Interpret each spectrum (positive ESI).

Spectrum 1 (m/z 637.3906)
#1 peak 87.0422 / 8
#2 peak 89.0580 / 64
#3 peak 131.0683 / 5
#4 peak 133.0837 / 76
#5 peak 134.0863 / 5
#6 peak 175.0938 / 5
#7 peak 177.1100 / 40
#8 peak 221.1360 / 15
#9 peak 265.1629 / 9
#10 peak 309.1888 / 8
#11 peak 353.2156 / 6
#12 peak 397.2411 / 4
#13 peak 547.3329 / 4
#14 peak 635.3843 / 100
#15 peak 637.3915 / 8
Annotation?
Best ion formula, uncertain: C28H59O15+. What was isolated is the M+2 isotope of that ion. Retention time: 3.2 min.

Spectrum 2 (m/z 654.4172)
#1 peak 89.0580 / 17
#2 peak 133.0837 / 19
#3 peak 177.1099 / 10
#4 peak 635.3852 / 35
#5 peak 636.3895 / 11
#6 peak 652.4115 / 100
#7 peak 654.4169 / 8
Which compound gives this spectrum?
Likely HO-PEG14-OH, OCCOCCOCCOCCOCCOCCOCCOCCOCCOCCOCCOCCOCCOCCO (C28H58O15, [M+NH4]+). What was isolated is the M+2 isotope of that ion. Retention time: 3.2 min.

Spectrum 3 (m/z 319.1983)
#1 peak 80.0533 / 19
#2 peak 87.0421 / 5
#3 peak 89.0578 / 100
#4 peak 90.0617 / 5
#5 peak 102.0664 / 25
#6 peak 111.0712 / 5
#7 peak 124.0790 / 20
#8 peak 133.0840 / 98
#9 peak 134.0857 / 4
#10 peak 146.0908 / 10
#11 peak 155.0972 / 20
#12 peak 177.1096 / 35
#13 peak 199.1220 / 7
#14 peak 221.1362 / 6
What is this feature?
Best ion formula, uncertain: C16H28N2NaO3+. This ion alone may not settle the call. Some main peaks are unassigned, so the spectrum may be mixed. Retention time: 3.2 min.

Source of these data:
Organism: Homo sapiens
Instrument: maXis
Study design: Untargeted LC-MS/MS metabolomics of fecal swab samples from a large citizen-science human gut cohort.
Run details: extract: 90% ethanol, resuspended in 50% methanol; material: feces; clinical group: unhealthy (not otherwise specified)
Dataset: AmericanGut3K dataset
MassIVE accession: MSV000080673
